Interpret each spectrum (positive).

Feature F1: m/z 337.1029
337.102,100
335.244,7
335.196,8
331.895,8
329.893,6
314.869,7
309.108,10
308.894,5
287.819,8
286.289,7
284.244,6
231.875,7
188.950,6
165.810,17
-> Ion formula probably C18H18NaO5+. A better scan would help confirm this. Eluted at 11.3 min.

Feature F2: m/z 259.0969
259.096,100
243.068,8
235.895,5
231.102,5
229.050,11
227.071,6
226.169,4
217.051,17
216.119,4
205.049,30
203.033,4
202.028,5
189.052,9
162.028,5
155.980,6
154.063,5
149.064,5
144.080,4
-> Composition C15H15O4+; not identified further. Eluted at 11.3 min.

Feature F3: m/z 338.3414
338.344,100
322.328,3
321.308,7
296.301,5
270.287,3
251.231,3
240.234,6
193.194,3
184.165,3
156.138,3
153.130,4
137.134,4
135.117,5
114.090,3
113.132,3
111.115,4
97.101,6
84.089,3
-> Composition C22H44NO+; not identified further. A better scan would help confirm this. Eluted at 11.3 min.

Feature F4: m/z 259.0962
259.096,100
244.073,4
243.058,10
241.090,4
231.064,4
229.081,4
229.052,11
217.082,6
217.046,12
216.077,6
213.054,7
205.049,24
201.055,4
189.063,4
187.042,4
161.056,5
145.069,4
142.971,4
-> Ion C15H15O4+, likely [M+H]+ of C15H14O4; structure open. Eluted at 11.3 min.

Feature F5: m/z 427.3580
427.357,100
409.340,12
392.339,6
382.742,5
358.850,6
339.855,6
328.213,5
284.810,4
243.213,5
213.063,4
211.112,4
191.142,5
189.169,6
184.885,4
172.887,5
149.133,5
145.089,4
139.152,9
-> Ion formula probably C29H47O2+. A better scan would help confirm this. Eluted at 11.4 min.

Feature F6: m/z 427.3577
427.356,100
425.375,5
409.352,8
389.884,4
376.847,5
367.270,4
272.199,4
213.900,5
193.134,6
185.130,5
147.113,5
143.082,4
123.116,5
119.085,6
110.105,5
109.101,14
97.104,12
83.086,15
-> Ion formula probably C29H47O2+. Eluted at 11.4 min.

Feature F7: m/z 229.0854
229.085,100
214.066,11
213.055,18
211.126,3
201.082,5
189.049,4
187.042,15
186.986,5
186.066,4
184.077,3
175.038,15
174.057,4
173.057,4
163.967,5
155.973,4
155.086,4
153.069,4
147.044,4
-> Ion C14H13O3+, likely [M+H]+ of C14H12O3; structure open. Eluted at 11.4 min.

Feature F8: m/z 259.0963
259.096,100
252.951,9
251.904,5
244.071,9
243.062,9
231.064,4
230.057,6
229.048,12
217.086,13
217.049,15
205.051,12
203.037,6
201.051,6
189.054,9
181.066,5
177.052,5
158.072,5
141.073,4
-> Composition C15H15O4+; not identified further. Eluted at 11.4 min.

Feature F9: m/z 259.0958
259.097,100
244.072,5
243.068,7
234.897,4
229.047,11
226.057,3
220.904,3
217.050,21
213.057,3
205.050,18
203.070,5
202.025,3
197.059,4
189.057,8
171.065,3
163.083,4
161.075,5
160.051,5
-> Ion C15H15O4+, likely [M+H]+ of C15H14O4; structure open. Eluted at 11.5 min.
Peak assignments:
171.065: C8H11O4+
197.059: C13H9O2+
203.070: C12H11O3+
205.050: C11H9O4+
217.050: C12H9O4+
229.047: C13H9O4+
259.097: C15H15O4+ (precursor)
Structure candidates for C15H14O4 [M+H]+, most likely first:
Ptaeroxylin, CC1=CCc2c(cc3oc(C)cc(=O)c3c2O)OC1 0.31
CC1=CCc2c(cc(O)c3c(=O)cc(C)oc23)OC1 0.07
not listed 0.62

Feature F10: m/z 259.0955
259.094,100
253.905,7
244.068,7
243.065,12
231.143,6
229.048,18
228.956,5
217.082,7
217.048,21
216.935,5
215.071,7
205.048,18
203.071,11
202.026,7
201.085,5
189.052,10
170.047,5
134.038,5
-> Ion formula probably C15H15O4+. Eluted at 11.5 min.

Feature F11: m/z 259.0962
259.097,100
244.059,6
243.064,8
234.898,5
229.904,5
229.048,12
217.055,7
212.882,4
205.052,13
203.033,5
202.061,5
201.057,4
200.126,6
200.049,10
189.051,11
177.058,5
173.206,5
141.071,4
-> Ion C15H15O4+, likely [M+H]+ of C15H14O4; structure open. Eluted at 11.5 min.

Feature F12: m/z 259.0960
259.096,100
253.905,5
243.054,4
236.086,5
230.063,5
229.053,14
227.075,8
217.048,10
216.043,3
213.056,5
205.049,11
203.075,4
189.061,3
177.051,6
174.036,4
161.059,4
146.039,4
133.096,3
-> Ion formula probably C15H15O4+. Eluted at 11.5 min.

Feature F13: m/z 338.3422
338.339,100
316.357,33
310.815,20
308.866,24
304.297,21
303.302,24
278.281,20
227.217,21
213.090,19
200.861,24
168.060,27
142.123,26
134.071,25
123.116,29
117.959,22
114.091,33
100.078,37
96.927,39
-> Composition C22H44NO+; not identified further. A better scan would help confirm this. Eluted at 11.5 min.

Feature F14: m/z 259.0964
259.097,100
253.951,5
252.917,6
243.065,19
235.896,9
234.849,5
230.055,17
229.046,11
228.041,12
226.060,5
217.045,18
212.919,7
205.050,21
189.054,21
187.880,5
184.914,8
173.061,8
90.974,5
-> Ion C15H15O4+, likely [M+H]+ of C15H14O4; structure open. Eluted at 11.6 min.

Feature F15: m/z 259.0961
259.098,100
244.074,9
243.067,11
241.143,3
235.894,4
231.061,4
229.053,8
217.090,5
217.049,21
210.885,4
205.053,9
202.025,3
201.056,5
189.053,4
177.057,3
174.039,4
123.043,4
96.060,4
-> Ion C15H15O4+, likely [M+H]+ of C15H14O4; structure open. Eluted at 11.6 min.

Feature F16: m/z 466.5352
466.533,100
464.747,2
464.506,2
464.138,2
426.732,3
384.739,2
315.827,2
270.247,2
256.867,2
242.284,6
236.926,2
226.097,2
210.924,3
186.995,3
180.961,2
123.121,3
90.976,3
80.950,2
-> Ion formula probably C32H68N+. Eluted at 11.6 min.

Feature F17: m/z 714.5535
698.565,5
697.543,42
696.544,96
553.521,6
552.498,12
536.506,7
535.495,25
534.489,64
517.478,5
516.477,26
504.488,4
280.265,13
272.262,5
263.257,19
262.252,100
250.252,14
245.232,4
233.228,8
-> A weak lead: HexCer 34:2;O3, C40H75NO9, [M+H]+. Eluted at 11.7 min.
Peak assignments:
233.228: C17H29+
250.252: C17H32N+
262.252: C18H32N+
280.265: C18H34NO+
516.477: C34H62NO2+
534.489: C34H64NO3+
536.506: C34H66NO3+
552.498: C34H66NO4+
553.521: C35H69O4+
696.544: C40H74NO8+

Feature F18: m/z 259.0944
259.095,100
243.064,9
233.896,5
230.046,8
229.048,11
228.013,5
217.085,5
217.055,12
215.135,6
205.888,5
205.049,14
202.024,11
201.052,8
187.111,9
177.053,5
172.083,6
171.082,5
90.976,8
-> Ion formula probably C15H15O4+. A better scan would help confirm this. Eluted at 11.8 min.

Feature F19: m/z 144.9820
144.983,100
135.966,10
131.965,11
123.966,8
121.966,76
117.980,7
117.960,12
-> Likely inorganic or metal-containing ion. Eluted at 11.9 min.

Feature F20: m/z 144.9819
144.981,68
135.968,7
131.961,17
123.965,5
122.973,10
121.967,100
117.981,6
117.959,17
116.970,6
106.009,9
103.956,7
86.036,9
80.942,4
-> Likely inorganic or metal-containing ion. Eluted at 11.9 min.

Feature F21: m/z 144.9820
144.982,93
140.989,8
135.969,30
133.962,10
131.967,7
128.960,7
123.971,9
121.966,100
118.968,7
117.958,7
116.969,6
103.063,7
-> Ion formula probably C2H7ClO3P+. A better scan would help confirm this. Some main peaks are unassigned, so the spectrum may be mixed. Eluted at 11.9 min.

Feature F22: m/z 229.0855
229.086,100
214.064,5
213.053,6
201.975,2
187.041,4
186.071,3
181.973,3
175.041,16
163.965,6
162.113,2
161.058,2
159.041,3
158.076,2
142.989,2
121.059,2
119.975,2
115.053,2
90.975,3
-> Ion C14H13O3+, likely [M+H]+ of C14H12O3; structure open. Eluted at 11.9 min.

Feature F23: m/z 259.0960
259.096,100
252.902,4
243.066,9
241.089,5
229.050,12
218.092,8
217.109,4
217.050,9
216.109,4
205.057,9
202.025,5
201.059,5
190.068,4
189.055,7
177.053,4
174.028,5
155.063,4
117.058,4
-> Composition C15H15O4+; not identified further. Eluted at 11.9 min.

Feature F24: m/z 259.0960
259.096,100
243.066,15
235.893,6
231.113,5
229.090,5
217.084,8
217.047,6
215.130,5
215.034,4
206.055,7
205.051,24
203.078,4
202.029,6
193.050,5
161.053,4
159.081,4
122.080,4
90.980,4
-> Ion formula probably C15H15O4+. Eluted at 12.0 min.

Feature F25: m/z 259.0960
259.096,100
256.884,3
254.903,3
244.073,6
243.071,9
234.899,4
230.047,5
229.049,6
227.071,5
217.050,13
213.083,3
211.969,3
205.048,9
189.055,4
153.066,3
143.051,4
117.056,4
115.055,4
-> Ion C15H15O4+, likely [M+H]+ of C15H14O4; structure open. Eluted at 12.0 min.

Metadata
Source: Citrus sinensis
Acquired on: maXis 4G
Preparation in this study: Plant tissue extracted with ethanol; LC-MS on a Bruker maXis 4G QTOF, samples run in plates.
Run details: genotype: rootstock: Sour Orange; strain: Parson Brown; health: Sick; hlb disease rating: 3; material: Roots
Title: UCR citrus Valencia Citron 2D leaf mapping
